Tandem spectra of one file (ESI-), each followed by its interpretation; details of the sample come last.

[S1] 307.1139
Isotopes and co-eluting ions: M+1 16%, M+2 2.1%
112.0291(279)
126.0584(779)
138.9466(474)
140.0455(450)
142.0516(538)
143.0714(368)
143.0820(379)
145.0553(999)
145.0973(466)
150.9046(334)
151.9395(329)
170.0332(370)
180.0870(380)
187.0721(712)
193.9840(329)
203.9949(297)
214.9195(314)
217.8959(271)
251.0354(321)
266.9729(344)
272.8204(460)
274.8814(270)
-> Not annotated. tR 77 s. Energy setting: 22.

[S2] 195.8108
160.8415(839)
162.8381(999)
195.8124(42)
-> Reads as inorganic or metal-containing ion. Confidence 0.80. tR 218 s. Energy setting: 13.2.

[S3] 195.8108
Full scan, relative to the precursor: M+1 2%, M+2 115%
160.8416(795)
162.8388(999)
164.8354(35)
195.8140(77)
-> Reads as inorganic or metal-containing ion. Confidence 0.80. tR 313 s. Energy setting: 13.2.

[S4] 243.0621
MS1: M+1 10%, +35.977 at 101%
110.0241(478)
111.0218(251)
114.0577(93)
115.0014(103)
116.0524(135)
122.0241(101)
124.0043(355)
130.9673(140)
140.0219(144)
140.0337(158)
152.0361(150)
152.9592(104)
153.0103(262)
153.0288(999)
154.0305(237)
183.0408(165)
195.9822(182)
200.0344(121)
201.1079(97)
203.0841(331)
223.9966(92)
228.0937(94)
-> Losses from the precursor: C2H4O2 to 183.0408, C5H8O4 to 111.0218. tR 67 s. Energy setting: 17.

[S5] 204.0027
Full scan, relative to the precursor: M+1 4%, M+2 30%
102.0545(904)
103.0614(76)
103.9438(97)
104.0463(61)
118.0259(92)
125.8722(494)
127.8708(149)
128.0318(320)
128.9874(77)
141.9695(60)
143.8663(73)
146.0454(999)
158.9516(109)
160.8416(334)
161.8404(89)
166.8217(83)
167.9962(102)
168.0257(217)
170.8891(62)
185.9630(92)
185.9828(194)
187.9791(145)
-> Losses from the precursor: HCl to 168.0257. tR 105 s. Energy setting: 14.

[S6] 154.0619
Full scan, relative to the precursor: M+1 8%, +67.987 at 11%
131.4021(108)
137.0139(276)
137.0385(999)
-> Composition C6H8N3O2-; not identified further. A better scan would help confirm this. tR 50 s. Energy setting: 10.

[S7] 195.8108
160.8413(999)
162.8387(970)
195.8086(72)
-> Reads as inorganic or metal-containing ion. Confidence 0.80. tR 100 s. Energy setting: 13.2.

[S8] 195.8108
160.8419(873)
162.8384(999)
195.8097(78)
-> Reads as inorganic or metal-containing ion. Confidence 0.80. tR 135 s. Energy setting: 13.2.

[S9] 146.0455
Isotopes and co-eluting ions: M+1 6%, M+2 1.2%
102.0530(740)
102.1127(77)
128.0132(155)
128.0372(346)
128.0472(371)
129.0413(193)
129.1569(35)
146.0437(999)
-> Composition C5H8NO4-; not identified further. A better scan would help confirm this. tR 102 s. Energy setting: 9.

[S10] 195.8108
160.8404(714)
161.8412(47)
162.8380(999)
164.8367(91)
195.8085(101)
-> Reads as inorganic or metal-containing ion. Confidence 0.80. tR 360 s. Energy setting: 13.2.

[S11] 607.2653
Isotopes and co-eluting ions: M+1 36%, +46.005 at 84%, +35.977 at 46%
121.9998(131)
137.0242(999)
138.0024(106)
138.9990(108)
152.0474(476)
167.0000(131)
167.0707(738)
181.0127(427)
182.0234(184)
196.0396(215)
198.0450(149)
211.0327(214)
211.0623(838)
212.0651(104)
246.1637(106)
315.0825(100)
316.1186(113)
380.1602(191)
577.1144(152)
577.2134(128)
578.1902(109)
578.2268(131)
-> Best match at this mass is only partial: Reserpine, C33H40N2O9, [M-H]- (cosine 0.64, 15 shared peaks). tR 382 s. Energy setting: 46.

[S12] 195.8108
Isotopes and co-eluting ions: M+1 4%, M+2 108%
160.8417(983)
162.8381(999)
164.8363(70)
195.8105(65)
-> Reads as inorganic or metal-containing ion. Confidence 0.80. tR 71 s. Energy setting: 13.2.

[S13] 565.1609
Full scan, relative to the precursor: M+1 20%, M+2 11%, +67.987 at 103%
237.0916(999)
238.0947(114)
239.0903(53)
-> Ranked ion formulas (unconfirmed): C29H29N2O8S- (score 0.17, explains 100%). tR 55 s. Energy setting: 43.

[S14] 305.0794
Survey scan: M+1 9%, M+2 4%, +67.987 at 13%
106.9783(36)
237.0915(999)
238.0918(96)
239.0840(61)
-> Ranked ion formulas (unconfirmed): C19H13O4- (score 0.87, explains 62%). Top candidate: [M-H]- of C19H14O4. tR 54 s. Energy setting: 22.

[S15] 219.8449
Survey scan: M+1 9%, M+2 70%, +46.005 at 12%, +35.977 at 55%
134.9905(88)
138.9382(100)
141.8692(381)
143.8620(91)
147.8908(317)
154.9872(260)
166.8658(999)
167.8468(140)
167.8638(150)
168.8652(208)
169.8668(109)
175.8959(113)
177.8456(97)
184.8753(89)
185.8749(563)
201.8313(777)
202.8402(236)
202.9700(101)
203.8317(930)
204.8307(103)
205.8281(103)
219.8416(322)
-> Reads as inorganic or metal-containing ion. A better scan would help confirm this. Confidence 0.78. tR 85 s. Energy setting: 15.

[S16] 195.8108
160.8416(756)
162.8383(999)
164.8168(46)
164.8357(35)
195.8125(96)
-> Reads as inorganic or metal-containing ion. Confidence 0.80. tR 277 s. Energy setting: 13.2.

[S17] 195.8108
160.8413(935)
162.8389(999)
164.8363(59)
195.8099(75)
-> Reads as inorganic or metal-containing ion. Confidence 0.80. tR 242 s. Energy setting: 13.2.

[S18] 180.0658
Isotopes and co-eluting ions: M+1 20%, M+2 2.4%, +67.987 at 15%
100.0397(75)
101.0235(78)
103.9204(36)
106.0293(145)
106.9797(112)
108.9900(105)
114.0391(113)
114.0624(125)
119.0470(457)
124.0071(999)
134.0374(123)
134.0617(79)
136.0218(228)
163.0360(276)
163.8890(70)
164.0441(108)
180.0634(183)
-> Best ion formula, uncertain: C9H10NO3-. Some main peaks are unassigned, so the spectrum may be mixed. tR 66 s. Energy setting: 12.

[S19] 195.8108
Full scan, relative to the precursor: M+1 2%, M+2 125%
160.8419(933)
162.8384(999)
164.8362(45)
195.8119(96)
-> Reads as inorganic or metal-containing ion. Confidence 0.80. tR 171 s. Energy setting: 13.2.

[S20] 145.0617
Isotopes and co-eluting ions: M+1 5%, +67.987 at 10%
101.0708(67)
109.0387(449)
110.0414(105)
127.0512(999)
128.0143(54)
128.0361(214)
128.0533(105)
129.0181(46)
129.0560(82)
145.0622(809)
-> Losses from the precursor: NH3 to 128.0361, H2O to 127.0512. tR 60 s. Energy setting: 9.

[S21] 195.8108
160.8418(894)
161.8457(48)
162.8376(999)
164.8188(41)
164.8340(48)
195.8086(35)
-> Reads as inorganic or metal-containing ion. Confidence 0.80. tR 194 s. Energy setting: 13.2.

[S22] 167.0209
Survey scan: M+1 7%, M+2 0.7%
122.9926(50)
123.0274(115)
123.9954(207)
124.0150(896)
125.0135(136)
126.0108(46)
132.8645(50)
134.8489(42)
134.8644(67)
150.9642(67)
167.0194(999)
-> C5H3N4O3-; most likely C5H4N4O3 as [M-H]-. No structure assigned. A better scan would help confirm this. Confidence 0.90. tR 82 s. Energy setting: 10.9.
Annotated peaks: m/z 124.0150 C4H2N3O2- (loss of HNCO); m/z 167.0194 C5H3N4O3- precursor
Ranked candidates for C5H4N4O3 [M-H]-: Uric acid, O=c1[nH]c(=O)c2[nH]c(O)nc2[nH]1 0.19; something else 0.81

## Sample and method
Species: Homo sapiens
MS platform: Agilent 6550 QTOF
Study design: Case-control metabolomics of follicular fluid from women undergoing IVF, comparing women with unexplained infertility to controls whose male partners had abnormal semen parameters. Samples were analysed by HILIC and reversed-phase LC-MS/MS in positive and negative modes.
Run details: material: follicular fluid; method: HILIC negative mode; clinical group: unexplained infertility; sample source: Follicular fluid; fertility status: UI
Study: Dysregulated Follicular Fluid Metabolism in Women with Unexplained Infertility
